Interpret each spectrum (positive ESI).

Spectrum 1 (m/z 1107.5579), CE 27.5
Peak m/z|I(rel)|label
457.3672|1.00|C30H49O3+
439.3567|0.92|C30H47O2+
421.3460|0.60|C30H45O+
203.1796|0.23|C15H23+
201.1636|0.26|C15H21+
189.1636|0.20|C14H21+
175.1480|0.22|C13H19+
161.1324|0.32|C12H17+
159.1167|0.32|C12H15+
149.1324|0.29|C11H17+
147.1168|0.33|C11H15+
145.1012|0.31|C11H13+
145.0495|0.21|C6H9O4+
141.0181|0.79|C6H5O4+
135.1166|0.30|C10H15+
133.1010|0.39|C10H13+
121.1011|0.43|C9H13+
119.0854|0.48|C9H11+
109.1011|0.42|C8H13+
107.0855|0.52|C8H11+
105.0698|0.36|C8H9+
97.0283|0.39|C5H5O2+
95.0854|0.68|C7H11+
95.0126|0.34|C5H3O2+
93.0698|0.34|C7H9+
91.0388|0.28|C3H7O3+
85.0283|0.75|C4H5O2+
81.0698|0.32|C6H9+
Assignment: [M+H]+ of C53H86O24; a weak lead is CC1(C)CC2C3=CCC4C5(C)CCC(OC6OC(C(=O)O)C(O)C(O)C6OC6OC(CO)C(O)C(O)C6OC6OC(CO)C(O)C(O)C6O)C(C)(CO)C5CCC4(C)C3(C)CCC2(C)C(OC2OCC(O)C(O)C2O)C1O or something close to it. Estimated probability 0.52.
Candidates for C53H86O24 [M+H]+, with the chance of each: 0.30 Soyasaponin A2, CC1(C)CC2C3=CCC4C5(C)CCC(OC6OC(C(=O)O)C(O)C(O)C6OC6OC(CO)C(O)C(O)C6O)C(C)(CO)C5CCC4(C)C3(C)CCC2(C)C(OC2OCC(O)C(OC3OC(CO)C(O)C(O)C3O)C2O)C1O; 0.12 CC1(C)CC2C3=CCC4C5(C)CCC(OC6OC(C(=O)O)C(O)C(O)C6OC6OC(CO)C(O)C(O)C6O)C(C)(CO)C5CCC4(C)C3(C)CCC2(C)C(OC2OCC(O)C(O)C2OC2OC(CO)C(O)C(O)C2O)C1O; 0.06 CC1(C)CC2C3=CCC4C5(C)CCC(OC6OC(C(=O)O)C(O)C(O)C6OC6OC(CO)C(O)C(O)C6OC6OC(CO)C(O)C(O)C6O)C(C)(CO)C5CCC4(C)C3(C)CCC2(C)C(OC2OCC(O)C(O)C2O)C1O; 0.06 CC1(C)CC(O)C2(CO)C(O)CC3(C)C(=CCC4C5(C)CCC(OC6OC(C(=O)O)C(O)C(OC7OCC(O)C(O)C7OC7OC(CO)C(O)C(O)C7O)C6OC6OC(CO)C(O)C(O)C6O)C(C)(C)C5CCC43C)C2C1; 0.46 something else

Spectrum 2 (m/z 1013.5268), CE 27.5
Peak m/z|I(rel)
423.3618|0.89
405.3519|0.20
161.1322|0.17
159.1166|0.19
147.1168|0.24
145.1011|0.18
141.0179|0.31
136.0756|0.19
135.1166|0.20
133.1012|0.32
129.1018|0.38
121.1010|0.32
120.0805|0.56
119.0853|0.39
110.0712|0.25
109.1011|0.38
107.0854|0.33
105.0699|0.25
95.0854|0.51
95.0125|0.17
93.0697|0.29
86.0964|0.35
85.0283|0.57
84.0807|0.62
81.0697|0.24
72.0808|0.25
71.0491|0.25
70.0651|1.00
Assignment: By mass alone: 161.1322 C12H17+, 159.1166 C12H15+, 147.1168 C11H15+, 145.1011 C11H13+, 136.0756 C8H10NO+, 135.1166 C10H15+, 133.1012 C10H13+, 129.1018 C6H13N2O+, 121.1010 C9H13+, 120.0805 C8H10N+, 119.0853 C9H11+, 110.0712 C5H8N3+, 109.1011 C8H13+, 107.0854 C8H11+, 105.0699 C8H9+, 95.0854 C7H11+, 95.0125 C5H3O2+, 93.0697 C7H9+, 86.0964 C5H12N+, 85.0283 C4H5O2+, 84.0807 C5H10N+, 81.0697 C6H9+, 72.0808 C4H10N+, 71.0491 C4H7O+, 70.0651 C4H8N+. No confident formula. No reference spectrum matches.

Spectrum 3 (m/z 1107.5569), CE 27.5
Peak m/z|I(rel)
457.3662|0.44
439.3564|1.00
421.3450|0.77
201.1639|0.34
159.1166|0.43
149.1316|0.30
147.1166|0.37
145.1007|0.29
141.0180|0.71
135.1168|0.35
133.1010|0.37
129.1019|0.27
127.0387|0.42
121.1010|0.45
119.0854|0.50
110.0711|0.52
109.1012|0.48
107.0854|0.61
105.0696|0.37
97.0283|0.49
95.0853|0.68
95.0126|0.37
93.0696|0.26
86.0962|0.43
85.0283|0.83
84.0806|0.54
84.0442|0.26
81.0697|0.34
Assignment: By mass alone: 159.1166 C12H15+, 149.1316 C11H17+, 147.1166 C11H15+, 145.1007 C11H13+, 135.1168 C10H15+, 133.1010 C10H13+, 129.1019 C6H13N2O+, 127.0387 C6H7O3+, 121.1010 C9H13+, 119.0854 C9H11+, 110.0711 C5H8N3+, 109.1012 C8H13+, 107.0854 C8H11+, 105.0696 C8H9+, 97.0283 C5H5O2+, 95.0853 C7H11+, 95.0126 C5H3O2+, 93.0696 C7H9+, 86.0962 C5H12N+, 85.0283 C4H5O2+, 84.0806 C5H10N+, 84.0442 C4H6NO+, 81.0697 C6H9+. No confident formula. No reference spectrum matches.

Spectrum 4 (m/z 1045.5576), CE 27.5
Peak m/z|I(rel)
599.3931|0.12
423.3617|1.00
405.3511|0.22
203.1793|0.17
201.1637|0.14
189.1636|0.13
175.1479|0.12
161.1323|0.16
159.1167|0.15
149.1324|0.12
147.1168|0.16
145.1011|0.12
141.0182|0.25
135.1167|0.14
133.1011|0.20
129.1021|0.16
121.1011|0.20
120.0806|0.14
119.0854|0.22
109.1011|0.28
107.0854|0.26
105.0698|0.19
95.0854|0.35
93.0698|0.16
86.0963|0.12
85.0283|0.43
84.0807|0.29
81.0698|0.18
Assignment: By mass alone: 161.1323 C12H17+, 159.1167 C12H15+, 149.1324 C11H17+, 147.1168 C11H15+, 145.1011 C11H13+, 141.0182 C6H5O4+, 135.1167 C10H15+, 133.1011 C10H13+, 129.1021 C6H13N2O+, 121.1011 C9H13+, 120.0806 C8H10N+, 119.0854 C9H11+, 109.1011 C8H13+, 107.0854 C8H11+, 105.0698 C8H9+, 95.0854 C7H11+, 93.0698 C7H9+, 86.0963 C5H12N+, 85.0283 C4H5O2+, 84.0807 C5H10N+, 81.0698 C6H9+. No confident formula. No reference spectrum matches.

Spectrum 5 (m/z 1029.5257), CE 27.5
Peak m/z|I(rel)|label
581.3835|0.13|C36H53O6+
423.3614|1.00|C30H47O+
405.3508|0.24|C30H45+
203.1793|0.19|C15H23+
201.1635|0.19|C15H21+
189.1633|0.15|C14H21+
187.1478|0.16|C14H19+
177.1635|0.14|C13H21+
173.1321|0.18|C13H17+
161.1323|0.22|C12H17+
159.1167|0.21|C12H15+
149.1324|0.15|C11H17+
147.1167|0.22|C11H15+
145.1011|0.17|C11H13+
141.0180|0.38|C6H5O4+
135.1165|0.20|C10H15+
133.1010|0.30|C10H13+
123.1166|0.13|C9H15+
121.1010|0.31|C9H13+
119.0854|0.32|C9H11+
109.1011|0.35|C8H13+
107.0854|0.39|C8H11+
105.0698|0.25|C8H9+
95.0853|0.51|C7H11+
95.0126|0.19|C5H3O2+
93.0697|0.22|C7H9+
85.0283|0.60|C4H5O2+
81.0698|0.25|C6H9+
Assignment: Likely Pisumsaponin I, CC1OC(OC2C(OC3C(OC4CCC5(C)C(CCC6(C)C5CC=C5C7CC(C)(C)CC(OC(=O)CC(=O)O)C7(C)CCC56C)C4(C)CO)OC(C(=O)O)C(O)C3O)OC(CO)C(O)C2O)C(O)C(O)C1O or a close isomer (C51H80O21, [M+H]+). Estimated probability 0.74.
Candidates for C51H80O21 [M+H]+, with the chance of each: 0.10 Pisumsaponin I, CC1OC(OC2C(OC3C(OC4CCC5(C)C(CCC6(C)C5CC=C5C7CC(C)(C)CC(OC(=O)CC(=O)O)C7(C)CCC56C)C4(C)CO)OC(C(=O)O)C(O)C3O)OC(CO)C(O)C2O)C(O)C(O)C1O; 0.90 something else

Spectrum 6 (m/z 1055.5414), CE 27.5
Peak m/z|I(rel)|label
423.3614|1.00|C30H47O+
405.3506|0.26|C30H45+
203.1792|0.20|C15H23+
201.1638|0.23|C15H21+
189.1634|0.15|C14H21+
161.1323|0.20|C12H17+
159.1167|0.19|C12H15+
149.1323|0.17|C11H17+
147.1167|0.26|C11H15+
145.1010|0.18|C11H13+
145.0494|0.36|C6H9O4+
141.0181|0.35|C6H5O4+
135.1167|0.19|C10H15+
133.1010|0.29|C10H13+
127.0388|0.58|C6H7O3+
123.1166|0.17|C9H15+
121.1010|0.31|C9H13+
119.0854|0.33|C9H11+
109.1011|0.38|C8H13+
107.0854|0.36|C8H11+
105.0698|0.25|C8H9+
101.0232|0.32|C4H5O3+
97.0283|0.19|C5H5O2+
95.0854|0.58|C7H11+
95.0125|0.16|C5H3O2+
93.0697|0.22|C7H9+
85.0283|0.38|C4H5O2+
81.0698|0.24|C6H9+
Assignment: Best ion formula, uncertain: C53H83O21+. Estimated probability 0.70.

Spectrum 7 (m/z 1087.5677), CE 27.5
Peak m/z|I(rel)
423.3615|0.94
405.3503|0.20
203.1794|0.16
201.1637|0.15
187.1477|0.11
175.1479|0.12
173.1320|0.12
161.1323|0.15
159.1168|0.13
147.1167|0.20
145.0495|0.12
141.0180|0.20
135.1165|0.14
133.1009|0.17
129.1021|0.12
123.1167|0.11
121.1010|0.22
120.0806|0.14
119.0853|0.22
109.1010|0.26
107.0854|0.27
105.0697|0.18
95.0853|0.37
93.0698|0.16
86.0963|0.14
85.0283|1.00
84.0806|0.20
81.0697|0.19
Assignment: By mass alone: 173.1320 C13H17+, 161.1323 C12H17+, 159.1168 C12H15+, 147.1167 C11H15+, 145.0495 C6H9O4+, 141.0180 C6H5O4+, 135.1165 C10H15+, 133.1009 C10H13+, 129.1021 C6H13N2O+, 123.1167 C9H15+, 121.1010 C9H13+, 120.0806 C8H10N+, 119.0853 C9H11+, 109.1010 C8H13+, 107.0854 C8H11+, 105.0697 C8H9+, 95.0853 C7H11+, 93.0698 C7H9+, 86.0963 C5H12N+, 85.0283 C4H5O2+, 84.0806 C5H10N+, 81.0697 C6H9+. No confident formula. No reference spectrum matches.

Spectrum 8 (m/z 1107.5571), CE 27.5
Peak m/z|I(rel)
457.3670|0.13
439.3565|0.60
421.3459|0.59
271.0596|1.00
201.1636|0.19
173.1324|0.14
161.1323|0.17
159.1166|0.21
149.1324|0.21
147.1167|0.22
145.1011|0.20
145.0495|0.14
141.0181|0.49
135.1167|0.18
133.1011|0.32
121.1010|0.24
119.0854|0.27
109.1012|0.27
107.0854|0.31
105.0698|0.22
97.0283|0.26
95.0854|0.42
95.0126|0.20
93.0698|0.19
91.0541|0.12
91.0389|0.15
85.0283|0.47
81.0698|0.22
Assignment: By mass alone: 173.1324 C13H17+, 161.1323 C12H17+, 159.1166 C12H15+, 149.1324 C11H17+, 147.1167 C11H15+, 145.1011 C11H13+, 145.0495 C6H9O4+, 141.0181 C6H5O4+, 135.1167 C10H15+, 133.1011 C10H13+, 121.1010 C9H13+, 119.0854 C9H11+, 109.1012 C8H13+, 107.0854 C8H11+, 105.0698 C8H9+, 97.0283 C5H5O2+, 95.0854 C7H11+, 95.0126 C5H3O2+, 93.0698 C7H9+, 91.0541 C7H7+, 91.0389 C3H7O3+, 85.0283 C4H5O2+, 81.0698 C6H9+. No confident formula. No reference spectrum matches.

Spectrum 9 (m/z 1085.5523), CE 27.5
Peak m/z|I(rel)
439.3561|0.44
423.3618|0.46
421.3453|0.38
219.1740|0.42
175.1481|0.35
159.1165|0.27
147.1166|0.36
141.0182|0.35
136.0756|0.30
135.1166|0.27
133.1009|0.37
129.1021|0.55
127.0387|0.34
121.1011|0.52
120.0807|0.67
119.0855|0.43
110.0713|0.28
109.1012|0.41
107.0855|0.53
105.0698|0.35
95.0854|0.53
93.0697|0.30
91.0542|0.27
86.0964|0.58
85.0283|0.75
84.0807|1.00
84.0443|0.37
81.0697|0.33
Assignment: By mass alone: 159.1165 C12H15+, 147.1166 C11H15+, 141.0182 C6H5O4+, 136.0756 C8H10NO+, 135.1166 C10H15+, 133.1009 C10H13+, 129.1021 C6H13N2O+, 127.0387 C6H7O3+, 121.1011 C9H13+, 120.0807 C8H10N+, 119.0855 C9H11+, 110.0713 C5H8N3+, 109.1012 C8H13+, 107.0855 C8H11+, 105.0698 C8H9+, 95.0854 C7H11+, 93.0697 C7H9+, 91.0542 C7H7+, 86.0964 C5H12N+, 85.0283 C4H5O2+, 84.0807 C5H10N+, 84.0443 C4H6NO+, 81.0697 C6H9+. No confident formula. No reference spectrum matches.

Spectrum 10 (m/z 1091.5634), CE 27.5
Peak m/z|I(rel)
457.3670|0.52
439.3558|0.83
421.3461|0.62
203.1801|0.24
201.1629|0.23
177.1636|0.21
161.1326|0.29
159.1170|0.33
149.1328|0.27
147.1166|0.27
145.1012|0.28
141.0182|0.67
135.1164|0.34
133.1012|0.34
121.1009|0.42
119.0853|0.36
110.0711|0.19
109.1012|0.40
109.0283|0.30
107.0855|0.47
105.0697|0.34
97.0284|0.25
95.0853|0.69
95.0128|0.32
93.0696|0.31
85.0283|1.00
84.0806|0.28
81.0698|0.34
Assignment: By mass alone: 161.1326 C12H17+, 159.1170 C12H15+, 149.1328 C11H17+, 147.1166 C11H15+, 145.1012 C11H13+, 141.0182 C6H5O4+, 135.1164 C10H15+, 133.1012 C10H13+, 121.1009 C9H13+, 119.0853 C9H11+, 110.0711 C5H8N3+, 109.1012 C8H13+, 109.0283 C6H5O2+, 107.0855 C8H11+, 105.0697 C8H9+, 97.0284 C5H5O2+, 95.0853 C7H11+, 95.0128 C5H3O2+, 93.0696 C7H9+, 85.0283 C4H5O2+, 84.0806 C5H10N+, 81.0698 C6H9+. No confident formula. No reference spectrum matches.

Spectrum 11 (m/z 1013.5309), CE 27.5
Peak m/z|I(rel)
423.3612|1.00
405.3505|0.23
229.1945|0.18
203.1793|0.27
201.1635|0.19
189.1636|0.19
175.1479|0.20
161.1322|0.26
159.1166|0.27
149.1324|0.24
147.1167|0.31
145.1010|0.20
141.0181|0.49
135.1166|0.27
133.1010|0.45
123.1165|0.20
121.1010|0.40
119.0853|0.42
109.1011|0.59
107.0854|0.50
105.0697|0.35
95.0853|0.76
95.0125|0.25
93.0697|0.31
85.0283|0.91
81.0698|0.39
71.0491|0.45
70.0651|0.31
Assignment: By mass alone: 161.1322 C12H17+, 159.1166 C12H15+, 149.1324 C11H17+, 147.1167 C11H15+, 145.1010 C11H13+, 141.0181 C6H5O4+, 135.1166 C10H15+, 133.1010 C10H13+, 123.1165 C9H15+, 121.1010 C9H13+, 119.0853 C9H11+, 109.1011 C8H13+, 107.0854 C8H11+, 105.0697 C8H9+, 95.0853 C7H11+, 95.0125 C5H3O2+, 93.0697 C7H9+, 85.0283 C4H5O2+, 81.0698 C6H9+, 71.0491 C4H7O+, 70.0651 C4H8N+. No confident formula. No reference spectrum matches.

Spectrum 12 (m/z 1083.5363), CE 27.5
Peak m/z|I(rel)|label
581.3828|0.11|
437.3408|0.49|C30H45O2+
419.3302|0.25|C30H43O+
201.1636|0.11|C15H21+
189.1635|0.14|C14H21+
173.1323|0.20|C13H17+
161.1323|0.16|C12H17+
159.1167|0.20|C12H15+
157.1010|0.12|C12H13+
149.1324|0.16|C11H17+
147.1167|0.21|C11H15+
145.1011|0.19|C11H13+
145.0494|0.11|C6H9O4+
141.0181|0.22|C6H5O4+
133.1010|0.22|C10H13+
131.0854|0.13|C10H11+
127.0388|1.00|C6H7O3+
121.1010|0.19|C9H13+
119.0854|0.30|C9H11+
109.1011|0.22|C8H13+
107.0854|0.28|C8H11+
105.0698|0.27|C8H9+
101.0232|0.16|C4H5O3+
95.0854|0.34|C7H11+
95.0126|0.11|C5H3O2+
93.0697|0.19|C7H9+
85.0283|0.49|C4H5O2+
81.0698|0.20|C6H9+
Assignment: Best ion formula, uncertain: C54H83O22+. Estimated probability 0.70.

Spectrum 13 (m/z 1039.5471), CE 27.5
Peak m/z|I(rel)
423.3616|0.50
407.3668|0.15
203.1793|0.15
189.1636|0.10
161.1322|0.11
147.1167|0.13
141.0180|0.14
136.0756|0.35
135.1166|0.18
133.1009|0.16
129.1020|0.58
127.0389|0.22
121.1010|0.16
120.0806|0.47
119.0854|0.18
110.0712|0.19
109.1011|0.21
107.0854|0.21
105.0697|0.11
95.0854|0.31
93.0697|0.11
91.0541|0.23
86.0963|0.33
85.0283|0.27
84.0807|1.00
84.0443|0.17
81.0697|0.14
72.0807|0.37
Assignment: By mass alone: 161.1322 C12H17+, 147.1167 C11H15+, 136.0756 C8H10NO+, 135.1166 C10H15+, 133.1009 C10H13+, 129.1020 C6H13N2O+, 127.0389 C6H7O3+, 121.1010 C9H13+, 120.0806 C8H10N+, 119.0854 C9H11+, 110.0712 C5H8N3+, 109.1011 C8H13+, 107.0854 C8H11+, 105.0697 C8H9+, 95.0854 C7H11+, 93.0697 C7H9+, 91.0541 C7H7+, 86.0963 C5H12N+, 85.0283 C4H5O2+, 84.0807 C5H10N+, 84.0443 C4H6NO+, 81.0697 C6H9+, 72.0807 C4H10N+. No confident formula. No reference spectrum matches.

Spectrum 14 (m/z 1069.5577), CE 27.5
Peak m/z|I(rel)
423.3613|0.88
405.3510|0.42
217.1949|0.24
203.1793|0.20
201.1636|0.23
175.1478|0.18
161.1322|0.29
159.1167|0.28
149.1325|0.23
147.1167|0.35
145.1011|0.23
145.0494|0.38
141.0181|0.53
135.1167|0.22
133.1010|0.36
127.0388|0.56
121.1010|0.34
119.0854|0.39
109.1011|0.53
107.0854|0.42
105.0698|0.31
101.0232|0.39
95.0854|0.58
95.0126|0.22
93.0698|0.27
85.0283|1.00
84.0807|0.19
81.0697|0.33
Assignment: By mass alone: 161.1322 C12H17+, 159.1167 C12H15+, 149.1325 C11H17+, 147.1167 C11H15+, 145.1011 C11H13+, 145.0494 C6H9O4+, 141.0181 C6H5O4+, 135.1167 C10H15+, 133.1010 C10H13+, 127.0388 C6H7O3+, 121.1010 C9H13+, 119.0854 C9H11+, 109.1011 C8H13+, 107.0854 C8H11+, 105.0698 C8H9+, 101.0232 C4H5O3+, 95.0854 C7H11+, 95.0126 C5H3O2+, 93.0698 C7H9+, 85.0283 C4H5O2+, 84.0807 C5H10N+, 81.0697 C6H9+. No confident formula. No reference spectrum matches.

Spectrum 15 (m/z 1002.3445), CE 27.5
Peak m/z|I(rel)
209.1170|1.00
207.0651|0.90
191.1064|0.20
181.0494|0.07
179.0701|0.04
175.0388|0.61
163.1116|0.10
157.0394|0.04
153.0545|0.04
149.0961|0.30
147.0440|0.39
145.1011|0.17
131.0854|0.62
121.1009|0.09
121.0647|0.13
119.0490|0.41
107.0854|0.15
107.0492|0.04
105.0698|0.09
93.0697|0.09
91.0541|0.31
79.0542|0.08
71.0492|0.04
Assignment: By mass alone: 163.1116 C11H15O+, 149.0961 C10H13O+, 145.1011 C11H13+, 131.0854 C10H11+, 121.1009 C9H13+, 121.0647 C8H9O+, 107.0854 C8H11+, 105.0698 C8H9+, 93.0697 C7H9+, 91.0541 C7H7+, 79.0542 C6H7+. No confident formula. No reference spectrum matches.

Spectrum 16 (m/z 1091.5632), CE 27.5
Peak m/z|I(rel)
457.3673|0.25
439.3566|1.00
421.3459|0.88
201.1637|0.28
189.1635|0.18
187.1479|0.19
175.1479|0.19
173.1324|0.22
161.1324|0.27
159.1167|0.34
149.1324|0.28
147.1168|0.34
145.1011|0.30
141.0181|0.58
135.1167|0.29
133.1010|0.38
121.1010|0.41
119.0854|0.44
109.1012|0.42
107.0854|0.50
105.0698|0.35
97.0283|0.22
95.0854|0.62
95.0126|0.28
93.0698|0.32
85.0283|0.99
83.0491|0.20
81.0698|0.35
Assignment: By mass alone: 173.1324 C13H17+, 161.1324 C12H17+, 159.1167 C12H15+, 149.1324 C11H17+, 147.1168 C11H15+, 145.1011 C11H13+, 141.0181 C6H5O4+, 135.1167 C10H15+, 133.1010 C10H13+, 121.1010 C9H13+, 119.0854 C9H11+, 109.1012 C8H13+, 107.0854 C8H11+, 105.0698 C8H9+, 97.0283 C5H5O2+, 95.0854 C7H11+, 95.0126 C5H3O2+, 93.0698 C7H9+, 85.0283 C4H5O2+, 83.0491 C5H7O+, 81.0698 C6H9+. No confident formula. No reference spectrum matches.

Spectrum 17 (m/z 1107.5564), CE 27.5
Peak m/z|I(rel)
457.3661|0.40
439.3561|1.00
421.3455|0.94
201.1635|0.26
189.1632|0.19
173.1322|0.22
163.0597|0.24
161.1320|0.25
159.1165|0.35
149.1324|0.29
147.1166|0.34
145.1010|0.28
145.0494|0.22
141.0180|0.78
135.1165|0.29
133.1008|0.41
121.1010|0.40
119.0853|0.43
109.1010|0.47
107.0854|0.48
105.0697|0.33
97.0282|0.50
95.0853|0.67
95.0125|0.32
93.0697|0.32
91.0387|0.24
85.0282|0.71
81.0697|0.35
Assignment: By mass alone: 173.1322 C13H17+, 161.1320 C12H17+, 159.1165 C12H15+, 149.1324 C11H17+, 147.1166 C11H15+, 145.1010 C11H13+, 145.0494 C6H9O4+, 141.0180 C6H5O4+, 135.1165 C10H15+, 133.1008 C10H13+, 121.1010 C9H13+, 119.0853 C9H11+, 109.1010 C8H13+, 107.0854 C8H11+, 105.0697 C8H9+, 97.0282 C5H5O2+, 95.0853 C7H11+, 95.0125 C5H3O2+, 93.0697 C7H9+, 91.0387 C3H7O3+, 85.0282 C4H5O2+, 81.0697 C6H9+. No confident formula. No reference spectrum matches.

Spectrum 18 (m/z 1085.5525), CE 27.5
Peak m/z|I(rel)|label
423.3615|1.00|C30H47O+
405.3513|0.27|C30H45+
217.1951|0.15|C16H25+
203.1794|0.18|C15H23+
201.1638|0.20|C15H21+
161.1323|0.18|C12H17+
159.1168|0.21|C12H15+
149.1324|0.17|C11H17+
147.1168|0.22|C11H15+
145.1010|0.16|C11H13+
145.0495|0.40|C6H9O4+
141.0182|0.36|C6H5O4+
135.1166|0.18|C10H15+
133.1010|0.27|C10H13+
127.0388|0.57|C6H7O3+
123.1166|0.14|C9H15+
121.1010|0.27|C9H13+
119.0854|0.30|C9H11+
109.1011|0.34|C8H13+
107.0854|0.36|C8H11+
105.0698|0.24|C8H9+
101.0232|0.29|C4H5O3+
97.0283|0.17|C5H5O2+
95.0854|0.49|C7H11+
95.0126|0.16|C5H3O2+
93.0698|0.20|C7H9+
85.0283|0.48|C4H5O2+
81.0698|0.22|C6H9+
Assignment: Likely formula C54H84O22 ([M+H]+, ion C54H85O22+). Estimated probability 0.71.
Candidates for C54H84O22 [M+H]+, with the chance of each: 0.23 CC1=C(O)C(=O)CC(OC2CC(C)(C)CC3C4=CCC5C6(C)CCC(OC7OC(C(=O)O)C(O)C(O)C7OC7OC(CO)C(O)C(O)C7OC7OC(CO)C(O)C(O)C7O)C(C)(CO)C6CCC5(C)C4(C)CCC23C)O1; 0.03 CC1=C(O)C(=O)CC(OC23CCC(C)(C)CC2C2=CCC4C5(C)CCC(OC6OC(C(=O)O)C(O)C(O)C6OC6OC(CO)C(O)C(O)C6OC6OC(CO)C(O)C(O)C6O)C(C)(CO)C5CCC4(C)C2(C)CC3C)O1; 0.74 something else

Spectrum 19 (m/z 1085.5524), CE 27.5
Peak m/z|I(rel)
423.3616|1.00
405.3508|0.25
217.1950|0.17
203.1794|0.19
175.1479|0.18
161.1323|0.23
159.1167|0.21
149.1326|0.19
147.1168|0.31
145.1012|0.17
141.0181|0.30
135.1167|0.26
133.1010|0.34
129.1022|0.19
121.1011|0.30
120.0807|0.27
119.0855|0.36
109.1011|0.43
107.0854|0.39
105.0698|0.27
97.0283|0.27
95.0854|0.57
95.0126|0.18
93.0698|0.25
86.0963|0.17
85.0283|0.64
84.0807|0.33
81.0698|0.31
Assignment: By mass alone: 161.1323 C12H17+, 159.1167 C12H15+, 149.1326 C11H17+, 147.1168 C11H15+, 145.1012 C11H13+, 141.0181 C6H5O4+, 135.1167 C10H15+, 133.1010 C10H13+, 129.1022 C6H13N2O+, 121.1011 C9H13+, 120.0807 C8H10N+, 119.0855 C9H11+, 109.1011 C8H13+, 107.0854 C8H11+, 105.0698 C8H9+, 97.0283 C5H5O2+, 95.0854 C7H11+, 95.0126 C5H3O2+, 93.0698 C7H9+, 86.0963 C5H12N+, 85.0283 C4H5O2+, 84.0807 C5H10N+, 81.0698 C6H9+. No confident formula. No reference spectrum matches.

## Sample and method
Organism listed for the study: Glycine max
Instrument: Q Exactive
Study: Reference metabolome of Glycine max, several tissues, redundant spectra removed
